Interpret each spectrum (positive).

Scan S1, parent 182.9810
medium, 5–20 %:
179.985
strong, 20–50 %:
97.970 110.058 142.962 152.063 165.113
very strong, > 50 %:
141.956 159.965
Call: Likely inorganic or metal-containing ion. This scan alone may not settle the call. Estimated probability 0.78. RT = 0.8 min

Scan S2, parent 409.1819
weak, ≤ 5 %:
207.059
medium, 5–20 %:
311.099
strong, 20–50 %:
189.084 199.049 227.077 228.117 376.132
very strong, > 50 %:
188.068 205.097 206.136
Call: Ion formula probably C22H25N4O4+. Estimated probability 0.84. RT = 1.3 min.
Fragment ions: m/z 311.099 C17H15N2O4+ (loss of C5H10N2); m/z 227.077 C8H11N4O4+; m/z 205.097 C11H13N2O2+; m/z 199.049 C11H7N2O2+; m/z 188.068 C6H10N3O4+

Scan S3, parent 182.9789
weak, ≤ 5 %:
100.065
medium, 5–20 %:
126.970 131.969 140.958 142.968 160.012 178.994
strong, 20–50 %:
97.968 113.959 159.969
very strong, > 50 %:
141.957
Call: Likely inorganic or metal-containing ion. Estimated probability 0.80. RT = 1.4 min

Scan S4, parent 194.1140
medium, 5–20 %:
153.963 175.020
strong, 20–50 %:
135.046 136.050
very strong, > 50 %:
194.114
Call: Ion formula probably C9H17NNaO2+. This ion alone may not settle the call. RT = 1.5 min

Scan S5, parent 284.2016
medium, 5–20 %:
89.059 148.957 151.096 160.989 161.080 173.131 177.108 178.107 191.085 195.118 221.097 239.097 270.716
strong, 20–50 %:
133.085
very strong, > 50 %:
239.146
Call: Losses from the precursor: C2H7N to 239.146. RT = 1.8 min

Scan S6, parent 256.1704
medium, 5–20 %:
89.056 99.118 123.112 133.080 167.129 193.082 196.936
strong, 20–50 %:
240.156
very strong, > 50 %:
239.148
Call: Tentative formulas, best first: C14H26NOS+ 0.26. Low-mass fragments fit 99.118 C7H15+. RT = 1.8 min

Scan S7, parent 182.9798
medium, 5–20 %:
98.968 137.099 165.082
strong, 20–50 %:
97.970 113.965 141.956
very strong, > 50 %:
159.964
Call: Likely inorganic or metal-containing ion. Estimated probability 0.80. RT = 2.0 min

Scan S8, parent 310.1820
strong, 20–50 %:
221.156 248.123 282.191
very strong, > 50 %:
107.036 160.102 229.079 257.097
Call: Ion formula probably C13H28NO7+. This scan alone may not settle the call. RT = 2.0 min

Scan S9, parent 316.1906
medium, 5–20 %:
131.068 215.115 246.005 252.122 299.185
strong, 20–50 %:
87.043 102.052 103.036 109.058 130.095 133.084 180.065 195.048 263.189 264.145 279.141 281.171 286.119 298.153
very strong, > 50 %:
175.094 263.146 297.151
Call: Ion formula probably C19H26NO3+. This scan alone may not settle the call. Some main peaks are unassigned, so the spectrum may be mixed. RT = 2.0 min

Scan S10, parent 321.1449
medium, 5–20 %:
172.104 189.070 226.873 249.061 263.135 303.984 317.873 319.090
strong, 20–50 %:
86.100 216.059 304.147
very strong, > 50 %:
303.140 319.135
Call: Tentative formulas, best first: C21H21O3+ 0.12. RT = 2.1 min

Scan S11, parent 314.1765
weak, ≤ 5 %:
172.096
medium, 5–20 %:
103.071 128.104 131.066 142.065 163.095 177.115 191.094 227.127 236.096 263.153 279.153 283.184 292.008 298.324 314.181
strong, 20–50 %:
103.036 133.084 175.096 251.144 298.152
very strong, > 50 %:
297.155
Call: Composition C19H24NO3+; not identified further. This scan alone may not settle the call. Some main peaks are unassigned, so the spectrum may be mixed. RT = 2.1 min

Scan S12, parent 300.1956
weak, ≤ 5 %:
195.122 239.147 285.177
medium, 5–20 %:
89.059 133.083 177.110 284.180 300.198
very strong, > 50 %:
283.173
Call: Ion formula probably C19H26NO2+. RT = 2.1 min

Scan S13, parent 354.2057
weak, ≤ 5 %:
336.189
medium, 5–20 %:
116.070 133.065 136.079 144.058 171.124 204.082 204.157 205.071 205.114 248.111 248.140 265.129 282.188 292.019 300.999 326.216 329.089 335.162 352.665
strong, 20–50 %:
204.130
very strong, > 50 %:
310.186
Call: Ion formula probably C22H28NO3+. Some main peaks are unassigned, so the spectrum may be mixed. RT = 2.2 min

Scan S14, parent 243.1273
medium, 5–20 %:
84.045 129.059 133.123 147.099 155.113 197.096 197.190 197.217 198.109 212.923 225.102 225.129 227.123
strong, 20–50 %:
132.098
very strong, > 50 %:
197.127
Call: Low-mass fragments fit 133.123 C7H17O2+, 84.045 C4H6NO+. Commonly read as 84.045 (glutamate or glutamine fragment), though other structures fit. RT = 2.3 min

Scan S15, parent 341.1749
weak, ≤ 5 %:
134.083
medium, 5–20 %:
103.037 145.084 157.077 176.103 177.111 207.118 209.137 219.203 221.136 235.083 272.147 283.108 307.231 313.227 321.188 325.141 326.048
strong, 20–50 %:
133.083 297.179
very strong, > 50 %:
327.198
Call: Ion formula probably C21H25O4+. This ion alone may not settle the call. Some main peaks are unassigned, so the spectrum may be mixed. RT = 2.3 min

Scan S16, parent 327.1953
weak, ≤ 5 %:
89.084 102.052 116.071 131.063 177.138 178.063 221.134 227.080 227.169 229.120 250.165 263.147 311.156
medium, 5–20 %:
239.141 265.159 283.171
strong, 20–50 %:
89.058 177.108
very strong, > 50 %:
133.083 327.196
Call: Ion formula probably C18H31O3S+. This scan alone may not settle the call. RT = 2.3 min

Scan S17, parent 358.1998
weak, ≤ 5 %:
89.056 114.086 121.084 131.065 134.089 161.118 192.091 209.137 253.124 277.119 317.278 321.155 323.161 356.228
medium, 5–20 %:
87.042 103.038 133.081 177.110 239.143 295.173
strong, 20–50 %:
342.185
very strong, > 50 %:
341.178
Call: Ion formula probably C21H28NO4+. This scan alone may not settle the call. Estimated probability 0.73. RT = 2.3 min.
Fragment ions: m/z 341.178 C21H25O4+ (loss of NH3); m/z 239.143 C17H19O+; m/z 103.038 C4H7O3+; m/z 87.042 C4H7O2+

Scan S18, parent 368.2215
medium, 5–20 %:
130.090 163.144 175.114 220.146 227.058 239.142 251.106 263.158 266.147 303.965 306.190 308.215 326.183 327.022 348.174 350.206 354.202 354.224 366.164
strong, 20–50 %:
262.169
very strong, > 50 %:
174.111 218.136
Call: Ion formula probably C20H34NO3S+. This ion alone may not settle the call. Some main peaks are unassigned, so the spectrum may be mixed. RT = 2.3 min

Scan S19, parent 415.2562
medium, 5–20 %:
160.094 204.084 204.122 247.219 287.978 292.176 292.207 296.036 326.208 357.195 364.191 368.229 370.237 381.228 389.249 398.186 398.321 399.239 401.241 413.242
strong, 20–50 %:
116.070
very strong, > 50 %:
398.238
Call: Ion formula probably C18H39O10+. This scan alone may not settle the call. Some main peaks are unassigned, so the spectrum may be mixed. RT = 2.4 min

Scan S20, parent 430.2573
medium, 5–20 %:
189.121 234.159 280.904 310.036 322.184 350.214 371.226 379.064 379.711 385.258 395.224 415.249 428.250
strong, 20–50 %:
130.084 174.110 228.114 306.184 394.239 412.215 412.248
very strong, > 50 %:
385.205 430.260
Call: Losses from the precursor: H2O to 412.248, 2 H2O to 394.239. RT = 2.4 min

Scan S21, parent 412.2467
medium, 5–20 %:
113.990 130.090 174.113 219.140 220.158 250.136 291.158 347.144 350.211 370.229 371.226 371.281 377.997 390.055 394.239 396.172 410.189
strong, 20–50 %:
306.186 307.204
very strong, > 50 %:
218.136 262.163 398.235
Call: Ion formula probably C25H34NO4+. Estimated probability 0.53. RT = 2.5 min.
Fragment ions: m/z 398.235 C24H32NO4+ (loss of CH2); m/z 394.239 C25H32NO3+ (loss of H2O); m/z 350.211 C23H28NO2+ (loss of C2H6O2); m/z 307.204 C22H27O+; m/z 306.186 C21H24NO+; m/z 291.158 C17H23O4+; m/z 218.136 C10H20NO4+; m/z 174.113 C8H16NO3+

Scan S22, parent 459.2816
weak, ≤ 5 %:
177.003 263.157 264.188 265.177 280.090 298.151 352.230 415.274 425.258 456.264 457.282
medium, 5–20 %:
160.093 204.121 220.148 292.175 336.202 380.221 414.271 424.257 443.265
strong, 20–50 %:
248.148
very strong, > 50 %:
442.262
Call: Ion formula probably C20H43O11+. This scan alone may not settle the call. RT = 2.5 min

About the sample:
Source: Homo sapiens
MS platform: maXis
Preparation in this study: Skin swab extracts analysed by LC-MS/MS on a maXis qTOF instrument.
Material: skin swab extract
Dataset: skin swabs
